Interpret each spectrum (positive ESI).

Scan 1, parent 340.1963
305.1580[83] "C14H25O7+ loss of H2O + NH3"
209.0922[38]
185.1167[36]
181.0968[80]
167.1063[66] "C10H15O2+ loss of C4H15NO6"
161.1172[54] "C8H17O3+ loss of C6H13NO5"
149.0956[41] "C10H13O+ loss of C4H17NO7"
148.0471[999]
147.0438[830] "C9H7O2+ loss of C5H23NO6"
143.1064[807] "C8H15O2+ loss of C6H15NO6"
139.1116[22]
132.1022[37]
131.0490[94] "C9H7O+"
125.0959[609] "C8H13O+"
121.1010[88] "C9H13+"
120.0523[102]
119.0490[125] "C8H7O+"
107.0854[48] "C8H11+"
97.1010[290] "C7H13+"
96.0442[348]
92.0576[22]
91.0541[38]
86.0964[86]
85.0285[37]
84.0444[33]
83.0855[110] "C6H11+"
81.0700[22]
Assignment: Tentative composition C14H30NO8+. Another ion of the same compound would help confirm this. Confidence 0.56. It comes off at 122 s.

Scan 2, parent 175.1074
175.1074[134] "precursor"
158.0810[999] "C7H12NO3+ loss of NH3"
130.0862[70] "C6H12NO2+ loss of CH3NO"
130.0497[188] "C5H8NO3+ loss of C2H7N"
129.1020[228] "C6H13N2O+ loss of CH2O2"
116.0703[22]
112.0756[30]
85.0284[45] "C4H5O2+ loss of C3H10N2O"
84.0444[562] "C4H6NO+ loss of C3H9NO2"
Assignment: [M+H]+ of C7H14N2O3, probably Theanine, CCNC(=O)CCC(N)C(=O)O. Confidence 0.88. It comes off at 70 s.
Ranked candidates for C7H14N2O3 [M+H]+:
Theanine, CCNC(=O)CCC(N)C(=O)O 0.88
not listed 0.12

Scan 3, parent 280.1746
262.1082[83]
262.0714[57]
244.0955[25]
234.1134[62]
234.0758[28]
167.0893[117]
166.0859[118] "C9H12NO2+ loss of C3H14O4"
151.0864[67]
145.0494[131] "C6H9O4+ loss of C6H17NO2"
133.0755[21]
127.0388[85] "C6H7O3+ loss of C6H19NO3"
121.0840[999]
120.0806[905]
110.0712[50]
109.0282[25]
97.0283[93] "C5H5O2+ loss of C7H21NO4"
96.0442[21]
87.0996[415]
86.0964[970]
85.0284[322] "C4H5O2+ loss of C8H21NO4"
81.0335[56] "C5H5O+ loss of C7H21NO5"
Assignment: Tentative composition C12H26NO6+. Another ion of the same compound would help confirm this. Confidence 0.51. It comes off at 126 s.

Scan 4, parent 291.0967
273.0856[79] "C14H13N2O4+ loss of H2O"
263.0082[29]
255.0757[38]
255.0479[43]
245.0921[736] "C13H13N2O3+ loss of CH2O2"
244.9969[35]
231.0759[35]
227.0814[766] "C13H11N2O2+ loss of CH2O2 + H2O"
201.1021[188] "C12H13N2O+ loss of C2H2O4"
200.0700[147] "C12H10NO2+ loss of C2H5NO3"
199.0865[41] "C12H11N2O+ loss of C2H4O4"
188.0703[468] "C11H10NO2+ loss of C3H5NO3"
187.0866[92] "C11H11N2O+ loss of C3H4O4"
185.0708[422] "C11H9N2O+ loss of C3H6O4"
184.0755[258] "C12H10NO+ loss of C2H5NO4"
183.0918[55] "C12H11N2+ loss of C2H4O5"
170.0598[253] "C11H8NO+ loss of C3H7NO4"
165.0547[41] "C9H9O3+ loss of C5H6N2O2"
160.0751[63] "C10H10NO+ loss of C4H5NO4"
159.0915[999] "C10H11N2+ loss of C4H4O5"
158.0835[29]
147.0437[69] "C9H7O2+ loss of C5H8N2O3"
146.0600[148] "C9H8NO+ loss of C5H7NO4"
144.0810[49] "C10H10N+ loss of C4H5NO5"
139.0387[180] "C7H7O3+ loss of C7H8N2O2"
132.0807[134] "C9H10N+ loss of C5H5NO5"
130.0650[759] "C9H8N+ loss of C5H7NO5"
123.0438[108] "C7H7O2+ loss of C7H8N2O3"
120.0808[29]
118.0650[37]
Assignment: [M+H]+ of C14H14N2O5; best candidate, uncertain: Malonyltryptophan, O=C(O)CC(=O)NC(Cc1c[nH]c2ccccc12)C(=O)O. Confidence 0.68. It comes off at 135 s.
Ranked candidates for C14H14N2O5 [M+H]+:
Malonyltryptophan, O=C(O)CC(=O)NC(Cc1c[nH]c2ccccc12)C(=O)O 0.68
not listed 0.32

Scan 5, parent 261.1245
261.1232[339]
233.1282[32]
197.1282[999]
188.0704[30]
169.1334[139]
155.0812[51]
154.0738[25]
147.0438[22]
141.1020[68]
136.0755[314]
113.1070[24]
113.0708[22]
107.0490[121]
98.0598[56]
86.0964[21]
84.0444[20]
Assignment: C14H17N2O3+; most likely C14H16N2O3 as [M+H]+. No structure assigned. It comes off at 78 s.

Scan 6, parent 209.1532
209.1530[549] "precursor"
191.1424[351] "C13H19O+ loss of H2O"
181.0854[173]
177.0543[254]
173.1320[310] "C13H17+ loss of 2 H2O"
167.1427[522] "C11H19O+ loss of C2H2O"
163.0867[240]
163.0749[168]
153.0906[550] "C9H13O2+ loss of C4H8"
151.1115[707] "C10H15O+ loss of C3H6O"
149.1321[215] "C11H17+ loss of C2H4O2"
149.0961[345] "C10H13O+ loss of C3H8O"
149.0594[999]
135.0806[208] "C9H11O+ loss of C4H10O"
133.1009[464] "C10H13+ loss of C3H8O2"
131.0852[204] "C10H11+ loss of C3H10O2"
125.0959[174] "C8H13O+ loss of C5H8O"
125.0596[221] "C7H9O2+ loss of C6H12"
123.0803[175] "C8H11O+ loss of C5H10O"
121.1010[345] "C9H13+ loss of C4H8O2"
121.0646[775] "C8H9O+ loss of C5H12O"
114.0911[219]
109.1010[318] "C8H13+ loss of C5H8O2"
109.0647[307] "C7H9O+ loss of C6H12O"
107.0854[440] "C8H11+ loss of C5H10O2"
106.0411[520] "C7H6O+•"
105.0698[167] "C8H9+ loss of C5H12O2"
99.0438[250] "C5H7O2+ loss of C8H14"
97.0648[214] "C6H9O+ loss of C7H12O"
95.0854[260] "C7H11+ loss of C6H10O2"
95.0490[575] "C6H7O+ loss of C7H14O"
93.0697[275] "C7H9+ loss of C6H12O2"
91.0540[275] "C7H7+ loss of C6H14O2"
83.0855[217] "C6H11+ loss of C7H10O2"
83.0491[385] "C5H7O+ loss of C8H14O"
81.0698[182] "C6H9+ loss of C7H12O2"
Assignment: C13H21O2+; most likely C13H20O2 as [M+H]+. No structure assigned. Confidence 0.82. It comes off at 139 s.

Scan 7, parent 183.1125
183.1125[823] "precursor"
165.1020[999] "C9H13N2O+ loss of H2O"
165.0549[39]
159.9690[96]
153.1019[52] "C8H13N2O+ loss of CH2O"
148.9766[31]
147.0914[54] "C9H11N2+ loss of 2 H2O"
141.9583[75]
139.0862[64] "C7H11N2O+ loss of C2H4O"
137.1072[24]
137.0596[92] "C8H9O2+ loss of CH6N2"
135.0914[176] "C8H11N2+ loss of CH4O2"
131.9740[146]
123.0914[128] "C7H11N2+ loss of C2H4O2"
123.0804[24]
122.0834[29]
113.9635[253]
109.0647[23]
108.9584[30]
96.0442[25]
93.0696[25]
90.9476[78]
Assignment: C9H15N2O2+; most likely C9H14N2O2 as [M+H]+. No structure assigned. This scan alone may not settle the call. Confidence 0.75. It comes off at 71 s.

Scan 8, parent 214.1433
197.1168[999] "C11H17O3+ loss of NH3"
179.1063[320] "C11H15O2+ loss of H2O + NH3"
161.0958[69] "C11H13O+ loss of 2 H2O + NH3"
135.1165[165] "C10H15+ loss of CH5NO3"
133.1009[62] "C10H13+ loss of CH7NO3"
107.0853[66] "C8H11+ loss of C3H9NO3"
Assignment: [M+NH4]+ of C11H16O3, probably Loliolide, CC1(C)CC(O)CC2(C)OC(=O)C=C12. Confidence 0.77. It comes off at 141 s.
Ranked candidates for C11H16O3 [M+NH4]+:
Loliolide, CC1(C)CC(O)CC2(C)OC(=O)C=C12 0.77
8-hydroxy-5,5-dimethyl-4-oxatricyclo[5.2.1.02,6]decan-3-one, CC1(C)OC(=O)C2C3CC(O)C(C3)C21 0.07
not listed 0.16

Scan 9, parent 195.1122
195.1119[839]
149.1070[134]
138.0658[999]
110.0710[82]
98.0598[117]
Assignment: Tentative composition C10H15N2O2+. This scan alone may not settle the call. It comes off at 40 s.

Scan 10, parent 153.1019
153.1020[999] "precursor"
138.0785[25]
135.1166[234]
135.0914[11]
135.0801[40]
125.1071[24] "C7H13N2+ loss of CO"
125.0595[13]
111.0803[23] "C7H11O+ loss of CH2N2"
111.0440[19]
110.9897[8]
109.1011[36]
107.0854[216]
107.0491[13]
105.0698[9]
97.0648[28] "C6H9O+ loss of C2H4N2"
95.0854[34] "C7H11+ loss of CH2N2O"
95.0491[31] "C6H7O+ loss of C2H6N2"
93.0698[234] "C7H9+ loss of CH4N2O"
91.0541[30] "C7H7+ loss of CH6N2O"
84.0807[10]
81.0699[405] "C6H9+ loss of C2H4N2O"
79.0543[78] "C6H7+ loss of C2H6N2O"
Assignment: C8H13N2O+; most likely C8H12N2O as [M+H]+. No structure assigned. Confidence 0.78. It comes off at 102 s.

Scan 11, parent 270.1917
270.1919[835] "precursor"
253.1654[146] "C12H21N4O2+ loss of NH3"
252.1231[29]
252.0965[51]
211.1438[999] "C11H19N2O2+ loss of CH5N3"
210.1598[37]
183.1489[292] "C10H19N2O+ loss of C2H5N3O"
182.1647[30]
166.1225[27]
164.0340[50]
141.1022[21]
141.0654[39]
98.0599[71] "C5H8NO+ loss of C7H16N4O"
86.0965[27]
84.0444[35]
Assignment: Tentatively cyclo(L-Leu-Arg), CC(C)CC1NC(=O)C(CCCNC(=N)N)NC1=O or a related isomer (C12H23N5O2, [M+H]+). Confidence 0.50. It comes off at 42 s.
Ranked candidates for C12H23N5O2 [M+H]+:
cyclo(L-Leu-Arg), CC(C)CC1NC(=O)C(CCCNC(=N)N)NC1=O 0.42
CCC(C)C1NC(=O)C(CCCNC(=N)N)NC1=O (in silico) 0.08
not listed 0.50

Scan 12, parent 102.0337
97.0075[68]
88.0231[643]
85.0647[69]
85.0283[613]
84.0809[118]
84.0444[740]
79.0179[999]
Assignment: No formula scored well. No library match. It comes off at 52 s.

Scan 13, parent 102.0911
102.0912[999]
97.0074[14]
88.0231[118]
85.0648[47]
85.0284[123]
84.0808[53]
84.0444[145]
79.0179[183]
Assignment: The ion is C5H12NO+. It comes off at 46 s.

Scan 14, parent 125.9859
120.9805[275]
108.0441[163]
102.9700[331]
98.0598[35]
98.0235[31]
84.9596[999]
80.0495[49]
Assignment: Likely calcium adduct ion: CaC3H4NO2+. Confidence 0.65. It comes off at 52 s.

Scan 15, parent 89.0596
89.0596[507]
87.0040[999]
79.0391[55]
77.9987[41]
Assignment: The ion is C4H9O2+. This scan alone may not settle the call. It comes off at 60 s.

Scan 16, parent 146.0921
146.0919[949] "precursor"
129.0737[26]
129.0654[31]
128.0704[999]
111.0550[63] "C5H7N2O+ loss of H2O + NH3"
104.0704[161] "C4H10NO2+ loss of CH2N2"
101.0230[24]
100.1118[23]
100.0755[225]
100.0391[166] "C4H6NO2+ loss of CH6N2"
87.0439[693] "C4H7O2+ loss of CH5N3"
86.0600[472] "C4H8NO+ loss of CH4N2O"
82.0651[27]
Assignment: C5H12N3O2+; most likely C5H11N3O2 as [M+H]+. No structure assigned. This scan alone may not settle the call. Confidence 0.92. It comes off at 23 s.
Ranked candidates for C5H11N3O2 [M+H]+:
4-guanidinobutanoic acid, NC(N)=NCCCC(=O)O 0.45
4-(hydrazinylmethylideneamino)butanoic acid, NN=CNCCCC(=O)O 0.07
not listed 0.48

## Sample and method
Mass spectrometer: Q Exactive
Method: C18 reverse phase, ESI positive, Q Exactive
Run type: standard
Extract: methanol-water (1:1)
Material: tea stain extract
Project: phase2 1000 teeth
Tags: Teeth, Stains
MassIVE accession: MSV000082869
